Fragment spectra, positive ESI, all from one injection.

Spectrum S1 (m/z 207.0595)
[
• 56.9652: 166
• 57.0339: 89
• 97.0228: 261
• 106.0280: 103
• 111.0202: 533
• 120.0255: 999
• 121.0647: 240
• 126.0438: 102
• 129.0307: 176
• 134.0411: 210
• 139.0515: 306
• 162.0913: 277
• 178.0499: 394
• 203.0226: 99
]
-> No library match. No formula scored well. RT 36 s.

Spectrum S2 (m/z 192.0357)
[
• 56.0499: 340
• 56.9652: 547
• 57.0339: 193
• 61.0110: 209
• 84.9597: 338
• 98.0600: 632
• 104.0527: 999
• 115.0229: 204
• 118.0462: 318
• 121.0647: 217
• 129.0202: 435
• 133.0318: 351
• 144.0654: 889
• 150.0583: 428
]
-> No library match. No formula scored well. RT 43 s.

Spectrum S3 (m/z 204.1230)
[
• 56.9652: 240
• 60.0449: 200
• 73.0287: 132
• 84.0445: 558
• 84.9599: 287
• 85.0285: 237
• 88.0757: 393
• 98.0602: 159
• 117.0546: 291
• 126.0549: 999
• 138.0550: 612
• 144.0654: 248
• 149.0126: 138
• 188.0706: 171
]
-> Composition C9H18NO4+; not identified further. This scan alone may not settle the call. (p = 0.97). RT 105 s.
Peak formulas, by exact mass: 144.0654 C6H10NO3+ loss of C3H8O | 138.0550 C7H8NO2+ loss of C2H10O2 | 126.0549 C6H8NO2+ loss of C3H10O2 | 117.0546 C5H9O3+ loss of C4H9NO | 98.0602 C5H8NO+ | 88.0757 C4H10NO+ | 85.0285 C4H5O2+ | 84.0445 C4H6NO+ | 73.0287 C3H5O2+ | 60.0449 C2H6NO+

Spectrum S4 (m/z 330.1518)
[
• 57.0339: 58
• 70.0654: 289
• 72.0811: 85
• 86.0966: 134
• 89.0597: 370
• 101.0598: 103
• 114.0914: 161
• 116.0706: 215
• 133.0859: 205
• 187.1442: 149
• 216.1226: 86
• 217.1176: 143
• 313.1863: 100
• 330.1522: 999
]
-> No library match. Ranked ion formulas (unconfirmed): C13H25NNaO7+ 0.08. Small ions: 116.0706 C5H10NO2+, 114.0914 C6H12NO+, 101.0598 C5H9O2+, 89.0597 C4H9O2+, 86.0966 C5H12N+, 72.0811 C4H10N+, 70.0654 C4H8N+, 57.0339 C3H5O+. RT 57 s.

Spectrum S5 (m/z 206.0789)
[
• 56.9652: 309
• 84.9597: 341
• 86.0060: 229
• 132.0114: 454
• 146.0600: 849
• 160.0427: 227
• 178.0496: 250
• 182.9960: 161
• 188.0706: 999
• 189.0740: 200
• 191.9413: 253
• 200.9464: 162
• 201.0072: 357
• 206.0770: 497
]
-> Ion formula probably C9H13NNaO3+. This ion alone may not settle the call. Some main peaks are unassigned, so the spectrum may be mixed. RT 75 s.

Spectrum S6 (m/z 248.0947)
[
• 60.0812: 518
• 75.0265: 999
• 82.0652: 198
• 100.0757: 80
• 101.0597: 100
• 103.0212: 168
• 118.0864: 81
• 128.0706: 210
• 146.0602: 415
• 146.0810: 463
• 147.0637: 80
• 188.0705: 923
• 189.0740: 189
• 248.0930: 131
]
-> C10H18NO4S+; most likely C10H17NO4S as [M+H]+. No structure assigned. (p = 0.81). RT 60 s.
Peak formulas, by exact mass: 248.0930 C10H18NO4S+ precursor | 146.0810 C6H12NO3+ | 146.0602 C9H8NO+ | 128.0706 C6H10NO2+ | 118.0864 C5H12NO2+ | 103.0212 C4H7OS+ | 101.0597 C5H9O2+ | 100.0757 C5H10NO+ | 82.0652 C5H8N+ | 75.0265 C3H7S+ | 60.0812 C3H10N+

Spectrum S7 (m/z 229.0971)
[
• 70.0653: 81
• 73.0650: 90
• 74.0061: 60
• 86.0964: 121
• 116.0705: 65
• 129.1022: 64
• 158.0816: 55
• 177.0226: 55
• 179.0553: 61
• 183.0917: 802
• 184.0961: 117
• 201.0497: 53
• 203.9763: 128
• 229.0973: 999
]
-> C13H13N2O2+; most likely C13H12N2O2 as [M+H]+. No structure assigned. (p = 0.81). RT 140 s.
Peak formulas, by exact mass: 229.0973 C13H13N2O2+ precursor | 183.0917 C12H11N2+ loss of CH2O2 | 70.0653 C4H8N+

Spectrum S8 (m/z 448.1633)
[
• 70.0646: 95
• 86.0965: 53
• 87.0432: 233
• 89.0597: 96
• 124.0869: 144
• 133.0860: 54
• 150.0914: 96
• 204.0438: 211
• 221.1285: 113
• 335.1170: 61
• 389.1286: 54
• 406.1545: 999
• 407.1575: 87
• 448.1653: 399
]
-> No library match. Ranked ion formulas (unconfirmed): C21H27N3O6P+ 0.24. Mass differences fit C2H2O to 406.1545. Small ions: 150.0914 C9H12NO+, 89.0597 C4H9O2+, 87.0432 C4H7O2+, 86.0965 C5H12N+, 70.0646 C4H8N+. RT 148 s.

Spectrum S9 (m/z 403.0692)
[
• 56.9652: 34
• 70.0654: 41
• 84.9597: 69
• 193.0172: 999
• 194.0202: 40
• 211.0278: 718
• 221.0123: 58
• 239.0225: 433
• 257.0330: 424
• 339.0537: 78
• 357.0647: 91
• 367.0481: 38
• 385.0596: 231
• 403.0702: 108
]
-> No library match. Ranked ion formulas (unconfirmed): C19H16ClN2O6+ 0.14. Mass differences fit H2O to 385.0596. RT 37 s.

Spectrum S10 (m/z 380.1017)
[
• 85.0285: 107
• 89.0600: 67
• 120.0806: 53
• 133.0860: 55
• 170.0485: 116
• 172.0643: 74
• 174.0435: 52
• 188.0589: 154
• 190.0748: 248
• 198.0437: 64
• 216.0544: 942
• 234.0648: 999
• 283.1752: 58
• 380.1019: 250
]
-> Likely calcium adduct ion: CaC16H22NO7+. (p = 0.53). RT 39 s.

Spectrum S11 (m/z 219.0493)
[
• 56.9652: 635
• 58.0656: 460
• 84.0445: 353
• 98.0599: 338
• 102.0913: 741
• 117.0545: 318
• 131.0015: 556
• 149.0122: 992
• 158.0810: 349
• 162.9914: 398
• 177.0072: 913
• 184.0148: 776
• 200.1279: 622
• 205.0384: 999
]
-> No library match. No formula scored well. Small ions: 117.0545 C5H9O3+, 84.0445 C4H6NO+. RT 60 s.

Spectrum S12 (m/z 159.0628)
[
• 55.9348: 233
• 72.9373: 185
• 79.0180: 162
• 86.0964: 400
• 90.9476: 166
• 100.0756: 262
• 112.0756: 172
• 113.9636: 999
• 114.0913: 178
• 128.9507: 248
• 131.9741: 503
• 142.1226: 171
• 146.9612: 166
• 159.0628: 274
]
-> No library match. No formula scored well. RT 99 s.

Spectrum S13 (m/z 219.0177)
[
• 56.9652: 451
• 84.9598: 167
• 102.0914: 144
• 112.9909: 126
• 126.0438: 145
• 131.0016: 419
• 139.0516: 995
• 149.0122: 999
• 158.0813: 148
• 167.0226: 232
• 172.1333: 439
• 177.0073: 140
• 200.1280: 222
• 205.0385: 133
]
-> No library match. No formula scored well. Mass differences fit C2H2O to 177.0073, HPO3 to 139.0516, C6H10O5 to 56.9652. RT 48 s.

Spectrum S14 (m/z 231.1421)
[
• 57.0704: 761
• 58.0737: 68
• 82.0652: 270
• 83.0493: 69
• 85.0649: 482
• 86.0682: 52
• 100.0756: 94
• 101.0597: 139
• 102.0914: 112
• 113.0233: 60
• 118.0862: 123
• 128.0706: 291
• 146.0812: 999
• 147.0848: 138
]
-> C11H20NO4+; most likely C11H19NO4 as [M+H]+. No structure assigned. What was isolated is the M+1 isotope of that ion. (p = 0.78). RT 120 s.

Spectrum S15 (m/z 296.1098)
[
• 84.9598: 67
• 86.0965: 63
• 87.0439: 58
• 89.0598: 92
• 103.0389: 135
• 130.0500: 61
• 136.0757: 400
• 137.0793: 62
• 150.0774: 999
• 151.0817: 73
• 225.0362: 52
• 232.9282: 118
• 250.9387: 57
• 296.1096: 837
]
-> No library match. No formula scored well. Small ions: 136.0757 C8H10NO+, 130.0500 C5H8NO3+, 103.0389 C4H7O3+, 89.0598 C4H9O2+, 87.0439 C4H7O2+, 86.0965 C5H12N+. RT 102 s.

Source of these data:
Source: Homo sapiens
Mass spectrometer: Q Exactive
Study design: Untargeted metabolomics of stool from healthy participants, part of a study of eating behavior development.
Sample: extract: ethanol-water (9:1); clinical group: healthy; method: C18 RP-UHPLC, Q Exactive, positive mode; material: stool
Study: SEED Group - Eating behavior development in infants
